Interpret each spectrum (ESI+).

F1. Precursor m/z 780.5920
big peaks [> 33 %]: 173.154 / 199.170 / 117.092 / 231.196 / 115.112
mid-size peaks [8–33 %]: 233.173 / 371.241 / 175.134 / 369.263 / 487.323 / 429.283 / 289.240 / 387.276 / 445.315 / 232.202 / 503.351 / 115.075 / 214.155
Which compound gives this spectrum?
By mass alone: 117.092 C6H13O2+, 115.112 C7H15O+. It comes off at 569 s.

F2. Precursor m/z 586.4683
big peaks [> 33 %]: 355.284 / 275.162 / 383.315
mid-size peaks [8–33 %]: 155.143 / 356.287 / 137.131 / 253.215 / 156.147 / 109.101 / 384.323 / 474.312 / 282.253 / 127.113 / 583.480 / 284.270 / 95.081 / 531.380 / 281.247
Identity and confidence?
Ion formula probably C33H64NO7+. It comes off at 570 s.
Peaks:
  109.101 C8H13+
  127.113 C8H15O+
  137.131 C10H17+
  155.143 C10H19O+
  253.215 C16H29O2+
  281.247 C18H33O2+
  355.284 C21H39O4+
  383.315 C23H43O4+

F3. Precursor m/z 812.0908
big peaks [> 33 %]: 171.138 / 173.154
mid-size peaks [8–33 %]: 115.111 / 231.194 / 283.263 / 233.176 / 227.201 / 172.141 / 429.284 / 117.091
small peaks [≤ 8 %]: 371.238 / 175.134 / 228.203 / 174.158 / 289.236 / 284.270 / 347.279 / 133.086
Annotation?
By mass alone: 173.154 C10H21O2+, 171.138 C10H19O2+. It comes off at 577 s.

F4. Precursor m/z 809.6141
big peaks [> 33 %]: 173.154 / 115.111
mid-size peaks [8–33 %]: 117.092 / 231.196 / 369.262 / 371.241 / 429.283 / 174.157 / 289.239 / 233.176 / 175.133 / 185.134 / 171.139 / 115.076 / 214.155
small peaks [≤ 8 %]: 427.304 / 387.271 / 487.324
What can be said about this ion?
By mass alone: 171.139 C10H19O2+, 117.092 C6H13O2+, 115.076 C6H11O2+. It comes off at 580 s.

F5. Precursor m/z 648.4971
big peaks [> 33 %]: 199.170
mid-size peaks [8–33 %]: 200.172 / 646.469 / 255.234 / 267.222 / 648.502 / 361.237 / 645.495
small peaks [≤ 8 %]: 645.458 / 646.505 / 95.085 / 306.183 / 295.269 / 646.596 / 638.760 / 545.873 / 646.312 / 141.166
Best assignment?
Ion formula probably C35H71NO7P+. It comes off at 582 s.
Peaks:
  95.085 C7H11+
  199.170 C12H23O2+
  306.183 C14H29NO4P+
  648.502 precursor

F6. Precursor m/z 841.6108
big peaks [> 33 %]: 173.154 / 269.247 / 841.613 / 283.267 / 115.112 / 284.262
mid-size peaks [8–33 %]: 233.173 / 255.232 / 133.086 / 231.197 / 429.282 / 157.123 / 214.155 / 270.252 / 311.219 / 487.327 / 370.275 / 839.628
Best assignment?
By mass alone: 173.154 C10H21O2+, 157.123 C9H17O2+, 133.086 C6H13O3+, 115.112 C7H15O+. Possible markers: 133.086 (polyethylene glycol unit). It comes off at 586 s.

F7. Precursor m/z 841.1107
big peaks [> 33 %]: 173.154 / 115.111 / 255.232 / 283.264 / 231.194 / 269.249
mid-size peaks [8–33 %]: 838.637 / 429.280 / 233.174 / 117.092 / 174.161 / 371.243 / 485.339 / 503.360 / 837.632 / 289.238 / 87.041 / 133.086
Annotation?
By mass alone: 174.161 C8H20N3O+, 173.154 C10H21O2+, 133.086 C6H13O3+, 117.092 C6H13O2+. Possible markers: 133.086 (polyethylene glycol unit). It comes off at 587 s.

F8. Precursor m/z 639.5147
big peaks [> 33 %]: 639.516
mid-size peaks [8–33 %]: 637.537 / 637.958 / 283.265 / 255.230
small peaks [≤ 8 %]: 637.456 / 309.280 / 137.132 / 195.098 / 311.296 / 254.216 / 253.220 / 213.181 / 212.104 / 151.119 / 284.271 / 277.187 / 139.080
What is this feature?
By mass alone: 137.132 C10H17+. It comes off at 589 s.

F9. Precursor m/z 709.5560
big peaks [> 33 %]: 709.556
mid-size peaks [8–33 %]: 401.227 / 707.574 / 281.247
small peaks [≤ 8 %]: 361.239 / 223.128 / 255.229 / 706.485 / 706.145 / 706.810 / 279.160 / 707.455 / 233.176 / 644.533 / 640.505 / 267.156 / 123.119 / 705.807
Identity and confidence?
No confident match or formula. It comes off at 590 s.

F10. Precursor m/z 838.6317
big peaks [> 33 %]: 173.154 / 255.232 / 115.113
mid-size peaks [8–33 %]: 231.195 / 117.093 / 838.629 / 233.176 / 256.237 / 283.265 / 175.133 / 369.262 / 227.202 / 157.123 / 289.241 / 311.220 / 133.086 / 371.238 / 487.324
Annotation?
By mass alone: 157.123 C9H17O2+, 115.113 C7H15O+. It comes off at 591 s.

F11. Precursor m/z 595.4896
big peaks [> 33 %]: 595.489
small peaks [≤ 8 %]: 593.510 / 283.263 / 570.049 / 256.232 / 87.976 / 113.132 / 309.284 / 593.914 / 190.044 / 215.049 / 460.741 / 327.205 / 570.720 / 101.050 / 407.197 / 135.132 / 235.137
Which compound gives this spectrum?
Ion formula probably C34H68NaO6+. This ion alone may not settle the call. It comes off at 594 s.

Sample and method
Organism or sample type: Homo sapiens
Instrument: maXis
Sample: material: face skin swab; clinical group: transplant recipients, chronic illness; treatment: immunosuppressant therapy after organ transplant; side: Left; method: reverse phase C18, ESI positive, maXis Impact HD; time: clinic visit; extract: methanol 100%
Project: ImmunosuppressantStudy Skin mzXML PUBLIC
